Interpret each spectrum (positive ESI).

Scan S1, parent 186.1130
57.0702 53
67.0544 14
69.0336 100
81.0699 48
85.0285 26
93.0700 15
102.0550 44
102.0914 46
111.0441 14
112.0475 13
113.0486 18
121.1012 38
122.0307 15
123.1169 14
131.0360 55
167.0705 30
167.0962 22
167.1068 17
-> Ion C9H16NO3+, likely [M+H]+ of C9H15NO3; structure open. A better scan would help confirm this. RT = 199 s.
Structure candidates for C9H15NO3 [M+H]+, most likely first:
CC(=O)CC(=O)NC(=O)CC(C)C (in silico): 6%
2-methyl-N-(3-oxobutanoyl)butanamide, CCC(C)C(=O)NC(=O)CC(C)=O: 5%
N-(3-oxobutanoyl)pentanamide, CCCCC(=O)NC(=O)CC(C)=O: 3%
none of these: 86%
Annotated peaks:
111.0441: C6H7O2+ loss of C3H9NO
102.0914: C5H12NO+ loss of C4H4O2
102.0550: C4H8NO2+ loss of C5H8O
93.0700: C7H9+ loss of C2H7NO3
85.0285: C4H5O2+ loss of C5H11NO
81.0699: C6H9+ loss of C3H7NO3
69.0336: C4H5O+ loss of C5H11NO2
67.0544: C5H7+ loss of C4H9NO3
57.0702: C4H9+ loss of C5H7NO3

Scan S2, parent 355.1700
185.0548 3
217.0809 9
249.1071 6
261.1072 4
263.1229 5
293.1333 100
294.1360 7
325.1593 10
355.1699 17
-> Best ion formula, uncertain: C12H24N6NaO5+. RT = 199 s.
Structure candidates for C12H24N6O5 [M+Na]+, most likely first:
COCN(COC)c1nc(NCO)nc(N(COC)COC)n1: 20%
COCNc1nc(N(CO)COC)nc(N(COC)COC)n1: 15%
none of these: 65%
Annotated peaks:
355.1699: C12H24N6NaO5+ (precursor)
325.1593: C11H22N6NaO4+ loss of CH2O
293.1333: C10H18N6NaO3+ loss of C2H6O2
263.1229: C9H16N6NaO2+ loss of C3H8O3
249.1071: C8H14N6NaO2+ loss of C4H10O3

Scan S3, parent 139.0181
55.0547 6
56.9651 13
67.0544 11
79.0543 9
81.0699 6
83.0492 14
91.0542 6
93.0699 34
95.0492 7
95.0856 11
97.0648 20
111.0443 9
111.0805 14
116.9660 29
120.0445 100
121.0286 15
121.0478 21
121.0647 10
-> Fragments with one fitting formula: 55.0547 C4H7+. RT = 200 s

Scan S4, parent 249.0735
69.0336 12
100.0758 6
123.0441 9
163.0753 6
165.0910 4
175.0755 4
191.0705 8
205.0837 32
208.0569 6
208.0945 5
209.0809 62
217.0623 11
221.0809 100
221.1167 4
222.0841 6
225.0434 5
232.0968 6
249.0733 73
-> Composition C11H14NaO5+; not identified further. A better scan would help confirm this. RT = 201 s

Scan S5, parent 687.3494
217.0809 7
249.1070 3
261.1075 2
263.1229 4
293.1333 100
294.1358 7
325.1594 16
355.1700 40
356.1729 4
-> Ion C24H48N12NaO10+, likely [2M+Na]+ of C12H24N6O5; structure open. Another ion of the same compound would help confirm this. RT = 201 s.
Annotated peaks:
355.1700: C12H24N6NaO5+
217.0809: C7H10N6NaO+

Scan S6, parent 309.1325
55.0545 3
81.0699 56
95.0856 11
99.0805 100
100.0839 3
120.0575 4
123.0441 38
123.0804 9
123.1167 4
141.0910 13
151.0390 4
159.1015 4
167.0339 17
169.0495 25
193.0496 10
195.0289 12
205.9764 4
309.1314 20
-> Tentatively 11-Hydroxycurvularin, CC1CCCC(O)CC(=O)c2c(O)cc(O)cc2CC(=O)O1 (C16H20O6, [M+H]+). RT = 201 s.
Structure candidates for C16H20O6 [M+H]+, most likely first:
11-Hydroxycurvularin, CC1CCCC(O)CC(=O)c2c(O)cc(O)cc2CC(=O)O1: 68%
Curvulone C, CC1CCCC(CC(=O)c2c(O)cc(O)cc2CC(=O)O)O1: 9%
Sumalactone D, CC(O)C1CCCCC(=O)c2c(O)cc(O)cc2CC(=O)O1: 4%
none of these: 19%
Annotated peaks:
309.1314: C16H21O6+ (precursor)
195.0289: C9H7O5+ loss of C7H14O
193.0496: C10H9O4+ loss of C6H12O2
169.0495: C8H9O4+ loss of C8H12O2
167.0339: C8H7O4+ loss of C8H14O2
151.0390: C8H7O3+ loss of C8H14O3
141.0910: C8H13O2+ loss of C8H8O4
123.0804: C8H11O+ loss of C8H10O5
123.0441: C7H7O2+ loss of C9H14O4
99.0805: C6H11O+
95.0856: C7H11+
81.0699: C6H9+

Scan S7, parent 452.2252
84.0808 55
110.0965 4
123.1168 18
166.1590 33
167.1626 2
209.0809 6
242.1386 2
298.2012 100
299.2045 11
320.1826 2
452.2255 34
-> Tentatively COC(=O)CCC(=O)OCCN1C(C)(C)CC(OC(=O)CCC(=O)OC)CC1(C)C (C21H35NO8, [M+Na]+). RT = 203 s.
Structure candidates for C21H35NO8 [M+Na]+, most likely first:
COC(=O)CCC(=O)OCCN1C(C)(C)CC(OC(=O)CCC(=O)OC)CC1(C)C: 52%
none of these: 48%
Annotated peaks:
452.2255: C21H35NNaO8+ (precursor)
298.2012: C16H28NO4+ loss of C5H7NaO4
209.0809: C11H13O4+
166.1590: C11H20N+
123.1168: C9H15+
110.0965: C7H12N+
84.0808: C5H10N+

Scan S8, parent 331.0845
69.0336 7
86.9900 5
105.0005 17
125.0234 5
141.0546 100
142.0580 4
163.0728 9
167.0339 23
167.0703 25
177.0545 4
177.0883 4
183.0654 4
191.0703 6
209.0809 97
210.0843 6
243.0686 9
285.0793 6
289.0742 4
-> Tentatively 2-hydroxyl-3-pyrenocine-thiopropanoic acid, COc1cc(=O)oc(C)c1C(=O)CC(C)SCC(O)C(=O)O (C14H18O7S, [M+H]+). Likely class: Organooxygen compounds. RT = 203 s.
Structure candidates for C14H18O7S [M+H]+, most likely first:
2-hydroxyl-3-pyrenocine-thiopropanoic acid, COc1cc(=O)oc(C)c1C(=O)CC(C)SCC(O)C(=O)O: 64%
none of these: 36%
Annotated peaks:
289.0742: C12H17O6S+ loss of C2H2O
285.0793: C13H17O5S+ loss of CH2O2
243.0686: C11H15O4S+ loss of C3H4O3
209.0809: C11H13O4+ loss of C3H6O3S
191.0703: C11H11O3+ loss of C3H8O4S
183.0654: C9H11O4+ loss of C5H8O3S
177.0545: C10H9O3+ loss of C4H10O4S
167.0703: C9H11O3+ loss of C5H8O4S
167.0339: C8H7O4+ loss of C6H12O3S
141.0546: C7H9O3+ loss of C7H10O4S
125.0234: C6H5O3+
105.0005: C3H5O2S+
86.9900: C3H3OS+
69.0336: C4H5O+

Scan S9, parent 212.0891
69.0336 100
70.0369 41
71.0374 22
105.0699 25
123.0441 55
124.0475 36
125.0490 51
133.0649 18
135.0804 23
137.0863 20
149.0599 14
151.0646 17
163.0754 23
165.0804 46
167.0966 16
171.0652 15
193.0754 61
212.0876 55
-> Fragments with one fitting formula: 69.0336 C4H5O+. RT = 205 s

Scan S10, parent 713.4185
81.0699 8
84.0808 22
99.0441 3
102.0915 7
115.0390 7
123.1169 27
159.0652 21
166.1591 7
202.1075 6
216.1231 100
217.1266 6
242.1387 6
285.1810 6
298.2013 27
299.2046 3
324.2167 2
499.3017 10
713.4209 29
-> Best ion formula, uncertain: C36H61N2O12+. RT = 206 s.
Annotated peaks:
713.4209: C36H61N2O12+ (precursor)
499.3017: C25H43N2O8+
298.2013: C16H28NO4+
285.1810: C14H25N2O4+
242.1387: C12H20NO4+
216.1231: C10H18NO4+
202.1075: C9H16NO4+
166.1591: C11H20N+
159.0652: C7H11O4+
123.1169: C9H15+
115.0390: C5H7O3+
102.0915: C5H12NO+
84.0808: C5H10N+
81.0699: C6H9+

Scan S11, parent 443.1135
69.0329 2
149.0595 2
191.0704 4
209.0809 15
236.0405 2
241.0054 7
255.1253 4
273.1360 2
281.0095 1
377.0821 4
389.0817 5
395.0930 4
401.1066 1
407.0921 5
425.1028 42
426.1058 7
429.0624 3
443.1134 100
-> Precursor loses H2O to 425.1028, 2 H2O to 407.0921, 3 H2O to 389.0817. Candidate ion formulas, none certain: C20H25Cl2N2O5+ (score 0.28, explains 80%); C24H21ClN2NaO3+ (score 0.16, explains 83%). RT = 206 s

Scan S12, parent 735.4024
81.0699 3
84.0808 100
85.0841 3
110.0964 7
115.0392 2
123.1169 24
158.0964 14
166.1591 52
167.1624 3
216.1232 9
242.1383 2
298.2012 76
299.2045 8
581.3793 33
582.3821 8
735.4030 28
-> Fragments with one fitting formula: 166.1591 C11H20N+, 158.0964 C11H12N+, 123.1169 C9H15+, 110.0964 C7H12N+, 84.0808 C5H10N+. Often a marker: 84.0808 (lysine or pipecolate immonium); isomers are possible. Candidate ion formulas, none certain: C33H59N4O14+ (score 0.10, explains 89%). RT = 206 s

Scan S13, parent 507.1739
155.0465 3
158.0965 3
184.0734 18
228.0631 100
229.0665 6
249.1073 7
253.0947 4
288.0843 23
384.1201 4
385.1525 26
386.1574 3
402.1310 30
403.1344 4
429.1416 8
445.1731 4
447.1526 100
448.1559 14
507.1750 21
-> Ion C25H28N2NaO8+, likely [M+Na]+ of C25H28N2O8; structure open. RT = 207 s.
Annotated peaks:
507.1750: C25H28N2NaO8+ (precursor)
447.1526: C23H24N2NaO6+ loss of C2H4O2
429.1416: C23H22N2NaO5+ loss of C2H6O3
402.1310: C22H21NNaO5+ loss of C3H7NO3
385.1525: C22H22N2NaO3+ loss of C3H6O5
288.0843: C13H15NNaO5+
253.0947: C13H14N2NaO2+
249.1073: C9H17N2O6+
228.0631: C11H11NNaO3+
184.0734: C10H11NNaO+

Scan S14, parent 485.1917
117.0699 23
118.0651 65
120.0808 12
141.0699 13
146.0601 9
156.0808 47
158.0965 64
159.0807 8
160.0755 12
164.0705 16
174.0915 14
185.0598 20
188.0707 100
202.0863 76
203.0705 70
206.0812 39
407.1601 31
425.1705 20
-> Tentatively CC(=O)OC(c1ccccc1)C(NC(=O)C1(N)CCC(O)(c2ccccc2)C1OC(C)=O)C(=O)O or a related isomer (C25H28N2O8, [M+H]+). RT = 207 s.
Structure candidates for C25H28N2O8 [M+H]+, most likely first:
CC(=O)OC(c1ccccc1)C(NC(=O)C1(N)CCC(O)(c2ccccc2)C1OC(C)=O)C(=O)O: 38%
none of these: 62%
Annotated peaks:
425.1705: C23H25N2O6+ loss of C2H4O2
407.1601: C23H23N2O5+ loss of C2H6O3
206.0812: C11H12NO3+
203.0705: C12H11O3+
202.0863: C12H12NO2+
188.0707: C11H10NO2+
185.0598: C12H9O2+
174.0915: C11H12NO+
164.0705: C9H10NO2+
160.0755: C10H10NO+
159.0807: C11H11O+
158.0965: C11H12N+
156.0808: C11H10N+
146.0601: C9H8NO+
141.0699: C11H9+
120.0808: C8H10N+
118.0651: C8H8N+
117.0699: C9H9+

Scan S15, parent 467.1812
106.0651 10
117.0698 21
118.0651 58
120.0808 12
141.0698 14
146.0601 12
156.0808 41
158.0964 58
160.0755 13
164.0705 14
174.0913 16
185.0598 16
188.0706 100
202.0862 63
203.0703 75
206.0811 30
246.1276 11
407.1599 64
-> Ion C25H27N2O7+, likely [M+H]+ of C25H26N2O7; structure open. RT = 207 s.
Annotated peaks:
407.1599: C23H23N2O5+ loss of C2H4O2
246.1276: C18H16N+
206.0811: C11H12NO3+
203.0703: C12H11O3+
202.0862: C12H12NO2+
188.0706: C11H10NO2+
185.0598: C12H9O2+
174.0913: C11H12NO+
164.0705: C9H10NO2+
160.0755: C10H10NO+
158.0964: C11H12N+
156.0808: C11H10N+
146.0601: C9H8NO+
141.0698: C11H9+
120.0808: C8H10N+
118.0651: C8H8N+
117.0698: C9H9+
106.0651: C7H8N+

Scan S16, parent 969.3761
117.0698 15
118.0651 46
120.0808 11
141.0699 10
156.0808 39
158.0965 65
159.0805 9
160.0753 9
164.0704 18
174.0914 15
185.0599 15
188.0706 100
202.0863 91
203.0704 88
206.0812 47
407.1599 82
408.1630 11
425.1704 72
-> Ion C50H57N4O16+, likely [2M+H]+ of C25H28N2O8; structure open. Likely class: Carboxylic acids and derivatives. Another ion of the same compound would help confirm this. RT = 207 s.
Annotated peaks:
425.1704: C23H25N2O6+
407.1599: C23H23N2O5+
206.0812: C11H12NO3+
203.0704: C12H11O3+
202.0863: C12H12NO2+
188.0706: C11H10NO2+
185.0599: C12H9O2+
174.0914: C11H12NO+
164.0704: C9H10NO2+
160.0753: C10H10NO+
159.0805: C11H11O+
158.0965: C11H12N+
156.0808: C11H10N+
141.0699: C11H9+
120.0808: C8H10N+
118.0651: C8H8N+
117.0698: C9H9+

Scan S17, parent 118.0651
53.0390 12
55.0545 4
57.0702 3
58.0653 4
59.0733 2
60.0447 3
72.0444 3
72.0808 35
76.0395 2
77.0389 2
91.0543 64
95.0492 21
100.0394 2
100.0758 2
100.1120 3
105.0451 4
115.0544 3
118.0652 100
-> Best ion formula, uncertain: C8H8N+. Likely class: Benzene and substituted derivatives. RT = 208 s.
Annotated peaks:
118.0652: C8H8N+ (precursor)
91.0543: C7H7+ loss of HCN
53.0390: C4H5+ loss of C4H3N

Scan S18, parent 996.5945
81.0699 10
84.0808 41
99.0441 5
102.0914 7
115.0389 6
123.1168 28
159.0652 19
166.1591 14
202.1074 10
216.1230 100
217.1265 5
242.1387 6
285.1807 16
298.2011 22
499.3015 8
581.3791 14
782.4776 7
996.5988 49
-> Fragments with one fitting formula: 166.1591 C11H20N+, 159.0652 C7H11O4+, 123.1168 C9H15+, 115.0389 C5H7O3+, 102.0914 C5H12NO+, 84.0808 C5H10N+, 81.0699 C6H9+. Often a marker: 84.0808 (lysine or pipecolate immonium); isomers are possible. RT = 209 s

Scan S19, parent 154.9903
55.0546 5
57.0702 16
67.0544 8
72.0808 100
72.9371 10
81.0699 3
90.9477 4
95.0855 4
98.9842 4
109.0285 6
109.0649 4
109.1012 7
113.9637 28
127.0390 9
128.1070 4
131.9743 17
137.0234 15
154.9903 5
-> Likely iron adduct ion: FeC4H7N2O+. RT = 211 s

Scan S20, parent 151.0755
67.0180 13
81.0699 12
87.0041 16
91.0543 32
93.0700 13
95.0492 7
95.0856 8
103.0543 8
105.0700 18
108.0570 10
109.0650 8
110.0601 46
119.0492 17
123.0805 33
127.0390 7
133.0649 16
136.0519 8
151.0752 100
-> Composition C9H11O2+; not identified further. Possibly formed in the source. RT = 212 s.
Annotated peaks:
151.0752: C9H11O2+ (precursor)
136.0519: C8H8O2+•
133.0649: C9H9O+ loss of H2O
123.0805: C8H11O+ loss of CO
119.0492: C8H7O+ loss of CH4O
109.0650: C7H9O+ loss of C2H2O
108.0570: C7H8O+•
105.0700: C8H9+ loss of CH2O2
103.0543: C8H7+ loss of CH4O2
95.0856: C7H11+ loss of C2O2
95.0492: C6H7O+ loss of C3H4O
93.0700: C7H9+ loss of C2H2O2
91.0543: C7H7+ loss of C2H4O2
81.0699: C6H9+ loss of C3H2O2
67.0180: C4H3O+ loss of C5H8O

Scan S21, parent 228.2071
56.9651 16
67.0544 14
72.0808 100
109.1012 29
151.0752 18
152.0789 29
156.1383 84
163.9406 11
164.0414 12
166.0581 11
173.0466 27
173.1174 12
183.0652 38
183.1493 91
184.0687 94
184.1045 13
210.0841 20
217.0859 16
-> Composition C12H26N3O+; not identified further. A better scan would help confirm this. RT = 212 s

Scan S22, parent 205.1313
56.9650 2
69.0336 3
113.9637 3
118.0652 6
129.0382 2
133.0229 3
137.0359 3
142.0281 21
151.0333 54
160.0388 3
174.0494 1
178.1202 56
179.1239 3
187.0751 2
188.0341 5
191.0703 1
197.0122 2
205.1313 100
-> Composition C10H18N2NaO+; not identified further. A better scan would help confirm this. RT = 213 s

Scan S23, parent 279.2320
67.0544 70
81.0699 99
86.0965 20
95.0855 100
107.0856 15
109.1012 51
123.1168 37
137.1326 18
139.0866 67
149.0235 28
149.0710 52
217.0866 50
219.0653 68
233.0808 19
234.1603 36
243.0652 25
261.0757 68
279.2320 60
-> Fragments with one fitting formula: 137.1326 C10H17+, 123.1168 C9H15+, 109.1012 C8H13+, 107.0856 C8H11+, 95.0855 C7H11+, 86.0965 C5H12N+, 81.0699 C6H9+, 67.0544 C5H7+. Often a marker: 86.0965 (leucine or isoleucine immonium); isomers are possible. RT = 213 s

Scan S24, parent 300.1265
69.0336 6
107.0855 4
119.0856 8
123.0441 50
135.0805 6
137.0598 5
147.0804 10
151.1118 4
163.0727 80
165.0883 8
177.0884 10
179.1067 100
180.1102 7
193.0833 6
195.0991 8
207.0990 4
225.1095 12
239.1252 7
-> Fragments with one fitting formula: 137.0598 C8H9O2+, 135.0805 C9H11O+, 123.0441 C7H7O2+, 119.0856 C9H11+, 69.0336 C4H5O+. RT = 215 s

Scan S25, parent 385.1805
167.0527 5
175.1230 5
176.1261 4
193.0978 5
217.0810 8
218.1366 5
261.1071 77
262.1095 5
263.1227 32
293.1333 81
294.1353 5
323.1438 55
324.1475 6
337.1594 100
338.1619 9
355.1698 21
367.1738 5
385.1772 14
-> Ion C13H26N6NaO6+, likely [M+Na]+ of C13H26N6O6; structure open. A better scan would help confirm this. RT = 216 s.
Structure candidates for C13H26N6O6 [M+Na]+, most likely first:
COCN(CO)c1nc(N(CO)COC)nc(N(COC)COC)n1: 43%
COCN(COC)c1nc(N(CO)CO)nc(N(COC)COC)n1: 8%
none of these: 49%
Annotated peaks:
385.1772: C13H26N6NaO6+ (precursor)
355.1698: C12H24N6NaO5+ loss of CH2O
337.1594: C12H22N6NaO4+ loss of CH4O2
323.1438: C11H20N6NaO4+ loss of C2H6O2
293.1333: C10H18N6NaO3+ loss of C3H8O3
263.1227: C9H16N6NaO2+ loss of C4H10O4
261.1071: C8H15N5O5+•
175.1230: C11H15N2+

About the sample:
Sample origin: Alternaria
Acquired on: Q Exactive
Sample: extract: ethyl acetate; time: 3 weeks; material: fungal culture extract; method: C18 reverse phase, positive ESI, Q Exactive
Project: Chemical and Genetic Fungal Diversity
Repository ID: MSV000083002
